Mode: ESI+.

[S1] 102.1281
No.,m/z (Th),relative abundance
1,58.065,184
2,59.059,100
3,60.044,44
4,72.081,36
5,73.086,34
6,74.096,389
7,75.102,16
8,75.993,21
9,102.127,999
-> [M+H]+ of C6H15N, probably Triethylamine, CCN(CC)CC. Class: Organonitrogen compounds. Estimated probability 0.72. It comes off at 1505 s.
Fragment ions: m/z 102.127 C6H16N+ precursor; m/z 74.096 C4H12N+ (loss of C2H4); m/z 72.081 C4H10N+ (loss of C2H6); m/z 58.065 C3H8N+ (loss of C3H8)
Possible structures for C6H15N [M+H]+ (probability): Triethylamine, CCN(CC)CC, p=72%; none of these, p=28%

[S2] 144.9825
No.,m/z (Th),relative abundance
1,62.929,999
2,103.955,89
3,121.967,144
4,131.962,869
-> Reads as inorganic or metal-containing ion. Estimated probability 0.80. It comes off at 1506 s.

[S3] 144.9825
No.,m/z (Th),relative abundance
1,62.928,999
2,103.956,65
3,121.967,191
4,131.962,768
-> Reads as inorganic or metal-containing ion. Estimated probability 0.80. It comes off at 1507 s.

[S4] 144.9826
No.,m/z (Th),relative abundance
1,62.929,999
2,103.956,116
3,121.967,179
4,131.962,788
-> Reads as inorganic or metal-containing ion. Estimated probability 0.80. It comes off at 1508 s.

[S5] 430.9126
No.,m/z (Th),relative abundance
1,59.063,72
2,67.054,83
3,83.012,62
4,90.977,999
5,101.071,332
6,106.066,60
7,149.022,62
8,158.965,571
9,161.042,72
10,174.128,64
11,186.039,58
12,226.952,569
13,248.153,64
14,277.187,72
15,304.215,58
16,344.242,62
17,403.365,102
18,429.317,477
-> Reads as inorganic or metal-containing ion. Estimated probability 0.80. It comes off at 1508 s.

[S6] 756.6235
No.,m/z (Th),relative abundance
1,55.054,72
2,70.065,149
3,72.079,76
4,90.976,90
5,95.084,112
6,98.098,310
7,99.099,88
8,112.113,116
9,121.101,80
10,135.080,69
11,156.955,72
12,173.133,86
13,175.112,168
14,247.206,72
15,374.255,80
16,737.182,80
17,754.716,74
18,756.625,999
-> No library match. No confident formula. Small ions: 173.133 C13H17+, 121.101 C9H13+, 70.065 C4H8N+, 55.054 C4H7+. It comes off at 1508 s.

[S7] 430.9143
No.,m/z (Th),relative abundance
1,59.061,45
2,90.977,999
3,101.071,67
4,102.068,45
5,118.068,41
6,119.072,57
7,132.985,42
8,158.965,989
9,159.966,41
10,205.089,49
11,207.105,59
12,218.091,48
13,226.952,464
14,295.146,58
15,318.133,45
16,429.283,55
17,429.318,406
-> Reads as salt cluster ion (C6H6O12Na7+). Estimated probability 0.84. It comes off at 1509 s.

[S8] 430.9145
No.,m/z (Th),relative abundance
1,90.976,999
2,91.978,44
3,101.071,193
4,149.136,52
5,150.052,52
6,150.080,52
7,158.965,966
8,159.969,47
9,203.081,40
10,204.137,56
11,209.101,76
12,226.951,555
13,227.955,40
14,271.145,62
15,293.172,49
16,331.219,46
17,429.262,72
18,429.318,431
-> Reads as salt cluster ion (C6H6O12Na7+). Estimated probability 0.84. It comes off at 1509 s.

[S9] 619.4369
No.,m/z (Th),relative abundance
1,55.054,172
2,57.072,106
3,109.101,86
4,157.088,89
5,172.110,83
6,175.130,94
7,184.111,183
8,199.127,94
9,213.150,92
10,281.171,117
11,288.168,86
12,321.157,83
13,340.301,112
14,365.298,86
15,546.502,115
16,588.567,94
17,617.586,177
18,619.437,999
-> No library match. No confident formula. Small ions: 109.101 C8H13+, 55.054 C4H7+. It comes off at 1510 s.

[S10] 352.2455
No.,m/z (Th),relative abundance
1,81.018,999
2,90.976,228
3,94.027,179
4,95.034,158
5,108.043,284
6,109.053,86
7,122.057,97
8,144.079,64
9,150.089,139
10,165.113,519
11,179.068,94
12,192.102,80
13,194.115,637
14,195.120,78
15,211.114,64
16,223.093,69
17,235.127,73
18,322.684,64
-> Ion C18H35NNaO4+, likely [M+Na]+ of C18H35NO4; structure open. Estimated probability 0.72. It comes off at 1510 s.
Fragment ions: m/z 194.115 C9H17NNaO2+; m/z 179.068 C8H12NaO3+; m/z 165.113 C7H17O4+; m/z 150.089 C7H13NNaO+; m/z 122.057 C5H9NNaO+; m/z 95.034 C2H7O4+; m/z 94.027 C3H5NNaO+; m/z 81.018 CH5O4+
Possible structures for C18H35NO4 [M+Na]+ (probability): CCCCCCCCC1OOC(CCCCCCCC(N)=O)O1 (in silico), p=19%; none of these, p=81%

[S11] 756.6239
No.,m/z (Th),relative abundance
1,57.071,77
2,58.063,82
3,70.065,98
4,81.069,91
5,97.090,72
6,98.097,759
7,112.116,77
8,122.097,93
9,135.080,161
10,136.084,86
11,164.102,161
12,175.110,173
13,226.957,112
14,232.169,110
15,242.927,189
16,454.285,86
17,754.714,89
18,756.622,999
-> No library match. No confident formula. Small ions: 122.097 C8H12N+, 98.097 C6H12N+, 70.065 C4H8N+. It comes off at 1510 s.

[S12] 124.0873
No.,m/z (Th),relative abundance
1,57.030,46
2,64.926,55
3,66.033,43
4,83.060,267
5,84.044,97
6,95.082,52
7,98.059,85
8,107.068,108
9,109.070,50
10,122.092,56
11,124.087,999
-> Tentative composition C6H10N3+. This scan alone may not settle the call. It comes off at 1511 s.

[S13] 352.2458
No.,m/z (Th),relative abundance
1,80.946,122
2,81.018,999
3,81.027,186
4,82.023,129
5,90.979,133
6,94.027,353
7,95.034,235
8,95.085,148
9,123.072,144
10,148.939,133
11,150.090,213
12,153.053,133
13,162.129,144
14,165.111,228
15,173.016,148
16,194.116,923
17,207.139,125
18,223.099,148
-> Ion C18H35NNaO4+, likely [M+Na]+ of C18H35NO4; structure open. This scan alone may not settle the call. Estimated probability 0.72. It comes off at 1511 s.
Fragment ions: m/z 194.116 C9H17NNaO2+; m/z 153.053 C6H10NaO3+; m/z 150.090 C7H13NNaO+; m/z 95.085 C7H11+; m/z 95.034 C2H7O4+; m/z 94.027 C3H5NNaO+; m/z 81.018 CH5O4+
Possible structures for C18H35NO4 [M+Na]+ (probability): CCCCCCCCC1OOC(CCCCCCCC(N)=O)O1 (in silico), p=14%; none of these, p=86%

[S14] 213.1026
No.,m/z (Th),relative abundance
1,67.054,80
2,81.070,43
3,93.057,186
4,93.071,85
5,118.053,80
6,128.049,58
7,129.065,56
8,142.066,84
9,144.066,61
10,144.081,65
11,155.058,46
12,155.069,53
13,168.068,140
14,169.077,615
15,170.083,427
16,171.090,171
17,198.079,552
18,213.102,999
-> Ion C13H13N2O+, likely [M+H]+ of C13H12N2O; structure open. This scan alone may not settle the call. Estimated probability 0.88. It comes off at 1512 s.
Fragment ions: m/z 213.102 C13H13N2O+ precursor; m/z 198.079 C12H10N2O+•; m/z 170.083 C11H10N2+•; m/z 169.077 C11H9N2+ (loss of C2H4O); m/z 168.068 C11H8N2+•; m/z 144.081 C10H10N+ (loss of C3H3NO); m/z 142.066 C10H8N+ (loss of C3H5NO); m/z 128.049 C9H6N+ (loss of C4H7NO); m/z 118.053 C7H6N2+•; m/z 93.057 C6H7N+•; m/z 81.070 C6H9+; m/z 67.054 C5H7+
Possible structures for C13H12N2O [M+H]+ (probability): Harmine, COc1ccc2c(c1)[nH]c1c(C)nccc12, p=39%; 6-Methoxyharman, COc1ccc2[nH]c3c(C)nccc3c2c1, p=12%; 7-methoxy-1-methyl-2H-pyrido[3,4-b]indole, COc1ccc2c3cc[nH]c(C)c-3nc2c1, p=4%; none of these, p=45%

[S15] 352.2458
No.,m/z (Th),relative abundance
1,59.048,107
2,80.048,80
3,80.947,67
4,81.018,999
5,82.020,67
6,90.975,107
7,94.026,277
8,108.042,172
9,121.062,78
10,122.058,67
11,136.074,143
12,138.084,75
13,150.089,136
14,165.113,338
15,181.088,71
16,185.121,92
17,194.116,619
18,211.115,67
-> Ion C18H35NNaO4+, likely [M+Na]+ of C18H35NO4; structure open. Estimated probability 0.73. It comes off at 1512 s.
Fragment ions: m/z 194.116 C9H17NNaO2+; m/z 165.113 C7H17O4+; m/z 150.089 C7H13NNaO+; m/z 136.074 C6H11NNaO+; m/z 122.058 C5H9NNaO+; m/z 121.062 C6H10NaO+; m/z 108.042 C4H7NNaO+; m/z 94.026 C3H5NNaO+; m/z 81.018 CH5O4+; m/z 80.048 C3H7NNa+
Possible structures for C18H35NO4 [M+Na]+ (probability): CCCCCCCCC1OOC(CCCCCCCC(N)=O)O1 (in silico), p=19%; none of these, p=81%

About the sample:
Source: Pseudomonas aeruginosa
Mass spectrometer: timsTOF Pro
Preparation in this study: Cell pellets extracted in methanol with internal standards, dried, resuspended in 50% acetonitrile with 0.1% formic acid; reversed-phase C18 UHPLC on a Bruker timsTOF Pro, ESI positive.
Sample: extract: methanol; time: grown to OD600 about 2; strain: isolate CH2860; material: bacterial cell pellet; medium: LB medium; method: reversed-phase C18 LC-MS, ESI positive, timsTOF Pro
Project: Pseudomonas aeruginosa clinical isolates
